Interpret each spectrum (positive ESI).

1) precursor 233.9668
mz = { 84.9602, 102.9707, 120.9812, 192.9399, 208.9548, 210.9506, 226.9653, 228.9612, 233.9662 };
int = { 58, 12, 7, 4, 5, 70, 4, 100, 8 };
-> Reads as inorganic or metal-containing ion. It comes off at 4.5 min.

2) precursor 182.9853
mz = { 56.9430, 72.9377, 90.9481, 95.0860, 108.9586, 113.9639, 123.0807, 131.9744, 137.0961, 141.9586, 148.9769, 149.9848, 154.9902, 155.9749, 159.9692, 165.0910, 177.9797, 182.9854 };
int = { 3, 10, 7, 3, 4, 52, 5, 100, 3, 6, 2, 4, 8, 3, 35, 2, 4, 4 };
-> Reads as iron adduct ion (FeC5H7N2O2+). A better scan would help confirm this. It comes off at 4.5 min.

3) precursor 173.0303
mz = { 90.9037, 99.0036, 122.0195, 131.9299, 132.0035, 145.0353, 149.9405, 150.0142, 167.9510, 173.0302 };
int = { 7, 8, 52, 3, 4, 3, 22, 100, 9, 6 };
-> Reads as inorganic or metal-containing ion. A better scan would help confirm this. It comes off at 4.5 min.

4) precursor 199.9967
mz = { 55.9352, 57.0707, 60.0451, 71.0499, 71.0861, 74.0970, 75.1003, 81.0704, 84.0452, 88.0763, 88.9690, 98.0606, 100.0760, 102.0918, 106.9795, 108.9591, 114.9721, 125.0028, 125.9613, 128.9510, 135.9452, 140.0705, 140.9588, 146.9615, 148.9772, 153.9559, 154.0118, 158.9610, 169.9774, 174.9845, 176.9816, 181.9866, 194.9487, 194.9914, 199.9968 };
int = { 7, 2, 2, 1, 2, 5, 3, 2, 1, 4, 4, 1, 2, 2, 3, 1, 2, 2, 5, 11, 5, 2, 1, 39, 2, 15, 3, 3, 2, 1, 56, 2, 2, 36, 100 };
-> Reads as iron adduct ion (FeC2H9N4O2Na+). It comes off at 4.5 min.

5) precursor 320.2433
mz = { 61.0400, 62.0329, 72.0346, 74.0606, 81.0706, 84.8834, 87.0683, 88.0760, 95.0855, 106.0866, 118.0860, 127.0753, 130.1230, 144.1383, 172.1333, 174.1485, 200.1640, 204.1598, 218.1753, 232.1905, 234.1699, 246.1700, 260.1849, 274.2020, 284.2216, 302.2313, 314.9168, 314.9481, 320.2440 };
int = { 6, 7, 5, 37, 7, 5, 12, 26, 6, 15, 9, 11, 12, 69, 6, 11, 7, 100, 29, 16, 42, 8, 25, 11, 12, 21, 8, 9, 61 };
annotation = ["", "", "", "C3H8NO+", "C6H9+", "", "", "C4H10NO+", "C7H11+", "C4H12NO2+", "C5H12NO2+", "C7H11O2+", "C7H16NO+", "C8H18NO+", "C9H18NO2+", "C9H20NO2+", "", "C10H22NO3+", "C11H24NO3+", "C12H26NO3+", "C11H24NO4+", "C12H24NO4+", "", "C14H28NO4+", "", "", "", "", "C16H34NO5+ (precursor)"]
-> C16H34NO5+; most likely C16H33NO5 as [M+H]+. No structure assigned. A better scan would help confirm this. It comes off at 4.5 min.

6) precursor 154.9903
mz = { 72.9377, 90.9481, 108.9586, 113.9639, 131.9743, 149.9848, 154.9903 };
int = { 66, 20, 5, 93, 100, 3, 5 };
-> Reads as inorganic or metal-containing ion. It comes off at 4.5 min.

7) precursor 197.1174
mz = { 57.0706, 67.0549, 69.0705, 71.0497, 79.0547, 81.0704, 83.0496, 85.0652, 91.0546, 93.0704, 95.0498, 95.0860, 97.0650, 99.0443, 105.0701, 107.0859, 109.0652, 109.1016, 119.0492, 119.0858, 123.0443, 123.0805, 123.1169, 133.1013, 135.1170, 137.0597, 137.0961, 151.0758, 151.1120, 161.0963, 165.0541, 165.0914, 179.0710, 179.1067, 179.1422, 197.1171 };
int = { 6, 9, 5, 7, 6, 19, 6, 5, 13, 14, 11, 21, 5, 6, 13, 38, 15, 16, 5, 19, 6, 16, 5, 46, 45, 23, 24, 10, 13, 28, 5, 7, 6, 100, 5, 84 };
annotation = ["C4H9+", "C5H7+", "C5H9+", "C4H7O+", "C6H7+", "C6H9+", "C5H7O+", "C5H9O+", "C7H7+", "C7H9+", "C6H7O+", "C7H11+", "C6H9O+", "C5H7O2+", "C8H9+", "C8H11+", "C7H9O+", "C8H13+", "C8H7O+", "C9H11+", "C7H7O2+", "C8H11O+", "C9H15+", "C10H13+", "C10H15+", "C8H9O2+", "C9H13O+", "C9H11O2+", "C10H15O+", "C11H13O+", "", "C10H13O2+", "", "C11H15O2+", "", "C11H17O3+ (precursor)"]
-> Likely Loliolide, CC1(C)CC(O)CC2(C)OC(=O)C=C12 (C11H16O3, [M+H]+). Class: Benzofurans. It comes off at 4.5 min.
Structure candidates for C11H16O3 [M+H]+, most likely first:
- Loliolide, CC1(C)CC(O)CC2(C)OC(=O)C=C12 (0.82)
- other (0.18)

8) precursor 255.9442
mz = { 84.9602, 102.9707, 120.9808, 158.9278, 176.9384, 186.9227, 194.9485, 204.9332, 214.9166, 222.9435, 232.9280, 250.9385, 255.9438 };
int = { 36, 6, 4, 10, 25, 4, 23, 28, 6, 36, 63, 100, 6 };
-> Reads as inorganic or metal-containing ion. It comes off at 4.5 min.

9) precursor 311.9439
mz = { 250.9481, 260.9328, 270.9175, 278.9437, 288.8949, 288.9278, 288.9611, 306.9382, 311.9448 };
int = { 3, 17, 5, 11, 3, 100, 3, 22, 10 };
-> Reads as inorganic or metal-containing ion. It comes off at 4.5 min.

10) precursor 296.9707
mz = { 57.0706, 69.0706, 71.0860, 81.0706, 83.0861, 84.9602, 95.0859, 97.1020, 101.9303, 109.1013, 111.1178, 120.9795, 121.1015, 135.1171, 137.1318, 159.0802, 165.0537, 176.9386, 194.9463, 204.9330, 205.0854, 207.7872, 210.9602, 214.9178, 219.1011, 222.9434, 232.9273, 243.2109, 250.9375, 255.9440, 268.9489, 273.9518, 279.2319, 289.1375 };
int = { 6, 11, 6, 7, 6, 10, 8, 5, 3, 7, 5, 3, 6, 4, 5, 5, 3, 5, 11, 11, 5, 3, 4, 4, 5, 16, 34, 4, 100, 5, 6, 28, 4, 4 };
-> Reads as inorganic or metal-containing ion. It comes off at 4.5 min.

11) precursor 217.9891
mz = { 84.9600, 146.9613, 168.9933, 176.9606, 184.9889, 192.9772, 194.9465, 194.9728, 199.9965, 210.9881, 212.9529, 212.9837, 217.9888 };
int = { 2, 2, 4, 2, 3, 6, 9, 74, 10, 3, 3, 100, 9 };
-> Reads as inorganic or metal-containing ion. It comes off at 4.6 min.

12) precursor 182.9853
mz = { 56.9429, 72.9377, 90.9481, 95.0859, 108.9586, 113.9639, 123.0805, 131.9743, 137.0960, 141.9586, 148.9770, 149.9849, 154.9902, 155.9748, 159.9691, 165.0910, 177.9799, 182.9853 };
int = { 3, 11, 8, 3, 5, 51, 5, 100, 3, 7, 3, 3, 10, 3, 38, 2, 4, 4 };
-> Reads as inorganic or metal-containing ion. A better scan would help confirm this. It comes off at 4.6 min.

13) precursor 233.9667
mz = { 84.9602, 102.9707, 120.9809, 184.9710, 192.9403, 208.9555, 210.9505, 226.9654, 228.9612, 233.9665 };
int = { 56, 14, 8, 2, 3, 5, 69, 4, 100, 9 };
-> Reads as inorganic or metal-containing ion. It comes off at 4.6 min.

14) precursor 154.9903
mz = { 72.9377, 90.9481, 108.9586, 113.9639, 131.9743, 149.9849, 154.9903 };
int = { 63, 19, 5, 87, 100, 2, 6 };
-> Reads as inorganic or metal-containing ion. It comes off at 4.6 min.

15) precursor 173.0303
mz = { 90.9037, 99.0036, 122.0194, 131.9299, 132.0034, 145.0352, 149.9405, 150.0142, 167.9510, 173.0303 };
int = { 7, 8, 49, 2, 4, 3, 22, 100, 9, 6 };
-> Reads as inorganic or metal-containing ion. A better scan would help confirm this. It comes off at 4.6 min.

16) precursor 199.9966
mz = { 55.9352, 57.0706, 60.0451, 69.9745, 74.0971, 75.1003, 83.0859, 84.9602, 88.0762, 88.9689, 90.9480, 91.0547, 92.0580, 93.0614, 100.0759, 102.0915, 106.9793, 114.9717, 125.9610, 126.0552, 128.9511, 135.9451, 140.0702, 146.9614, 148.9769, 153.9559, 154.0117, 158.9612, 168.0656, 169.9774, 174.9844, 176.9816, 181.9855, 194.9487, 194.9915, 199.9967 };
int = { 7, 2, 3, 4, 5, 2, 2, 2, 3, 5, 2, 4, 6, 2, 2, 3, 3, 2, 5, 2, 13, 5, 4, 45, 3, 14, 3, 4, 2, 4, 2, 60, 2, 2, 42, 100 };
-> Reads as iron adduct ion (FeC2H9N4O2Na+). It comes off at 4.6 min.

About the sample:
Sample metadata: run type: blank; method: laboratory 7
Study: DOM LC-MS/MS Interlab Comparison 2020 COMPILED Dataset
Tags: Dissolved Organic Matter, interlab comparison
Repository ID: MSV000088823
